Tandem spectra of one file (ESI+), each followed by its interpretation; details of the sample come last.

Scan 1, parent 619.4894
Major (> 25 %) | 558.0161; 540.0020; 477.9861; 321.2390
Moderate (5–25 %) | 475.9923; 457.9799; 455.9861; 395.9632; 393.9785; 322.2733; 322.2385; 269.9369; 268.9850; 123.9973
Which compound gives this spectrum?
Tentative composition C36H68NaO6+. A better scan would help confirm this. Much of the strong signal is not assigned to this ion. tR 471 s.

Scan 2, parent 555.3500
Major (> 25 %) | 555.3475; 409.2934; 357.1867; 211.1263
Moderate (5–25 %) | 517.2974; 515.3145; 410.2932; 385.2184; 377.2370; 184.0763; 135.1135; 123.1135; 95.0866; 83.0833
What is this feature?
Losses from the precursor: C6H10O4 to 409.2934. Fragments with one fitting formula: 95.0866 C7H11+. No confident formula. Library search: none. tR 487 s.

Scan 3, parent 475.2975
Major (> 25 %) | 363.1714 [C20H28O4P+ (loss of C8H16)]; 307.1096 [C16H20O4P+ (loss of C12H24)]; 251.0461 [C12H12O4P+]
Moderate (5–25 %) | 419.2390; 364.1746; 325.1198; 308.1095; 275.0771; 252.0548; 251.9680; 251.0826 [C13H16O3P+]; 137.9288; 121.0578; 91.0539 [C7H7+]
What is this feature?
Tentative composition C28H44O4P+. A better scan would help confirm this. Estimated probability 0.82. tR 490 s.
Structure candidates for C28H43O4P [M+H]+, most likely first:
- CC(C)(C)CC(C)(C)c1ccc(OP(=O)(O)Oc2ccc(C(C)(C)CC(C)(C)C)cc2)cc1 0.14
- bis(4-tert-butylphenyl) 2-ethylhexyl phosphate, CCCCC(CC)COP(=O)(Oc1ccc(C(C)(C)C)cc1)Oc1ccc(C(C)(C)C)cc1 0.05
- bis(4-octylphenyl) hydrogen phosphate, CCCCCCCCc1ccc(OP(=O)(O)Oc2ccc(CCCCCCCC)cc2)cc1 0.04
- bis(2,4-ditert-butylphenyl) hydrogen phosphate, CC(C)(C)c1ccc(OP(=O)(O)Oc2ccc(C(C)(C)C)cc2C(C)(C)C)c(C(C)(C)C)c1 0.03
- something else 0.74

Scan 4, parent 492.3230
Major (> 25 %) | 363.1729 [C22H23N2O3+ (loss of C8H19N)]; 307.1121; 251.0467
Moderate (5–25 %) | 451.6519; 419.2351 [C26H31N2O3+ (loss of C4H11N)]; 371.1577; 364.1749; 314.2417 [C16H32N3O3+ (loss of C14H10)]; 308.1107; 289.1422; 289.0597; 223.1975; 193.0815; 151.9169
Annotation?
Tentative composition C30H42N3O3+. A better scan would help confirm this. Estimated probability 0.76. tR 492 s.

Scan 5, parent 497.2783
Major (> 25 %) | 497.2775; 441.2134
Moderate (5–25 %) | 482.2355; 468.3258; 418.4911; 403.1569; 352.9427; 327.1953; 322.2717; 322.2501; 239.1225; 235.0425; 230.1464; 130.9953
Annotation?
Tentative composition C28H43NaO4P+. This ion alone may not settle the call. tR 494 s.

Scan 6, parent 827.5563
Major (> 25 %) | 498.2786; 497.2776; 184.0721 [C5H15NO4P+]
Moderate (5–25 %) | 499.2810; 441.2199; 424.2856; 353.2682 [C21H37O4+]; 87.1026
Minor (≤ 5 %) | 769.6075; 502.0126; 498.3538; 409.1784; 265.2690; 155.1979
Best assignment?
A weak lead: PC 36:6;O2, C44H76NO10P, [M+NH4]+. Estimated probability 0.57. tR 496 s.

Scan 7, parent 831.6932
Major (> 25 %) | 184.0730 [C5H15NO4P+]
Moderate (5–25 %) | 831.6935 [precursor]; 829.0521; 813.6703; 782.5490; 687.5955; 664.1831; 499.2840; 498.2781; 497.2822; 266.2502 [C17H32NO+]; 253.2124; 185.0767; 87.0433 [C4H7O2+]
Best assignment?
Tentative composition C47H96N2O7P+. Estimated probability 0.57. tR 499 s.

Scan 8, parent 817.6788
Major (> 25 %) | 184.0727 [C5H15NO4P+]
Moderate (5–25 %) | 459.3395; 353.2646; 186.0755; 185.0773; 124.9990
Minor (≤ 5 %) | 485.2705; 444.3983; 427.2823; 266.9937; 264.2626; 148.0873; 133.0822; 104.1049
Which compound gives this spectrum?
Tentative composition C46H94N2O7P+. Estimated probability 0.74. tR 504 s.

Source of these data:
Species named by the depositors: Homo sapiens
Acquired on: maXis
Preparation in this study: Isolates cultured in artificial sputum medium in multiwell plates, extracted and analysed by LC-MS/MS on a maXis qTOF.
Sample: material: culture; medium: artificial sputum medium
Data set: CF Strains ASM Media
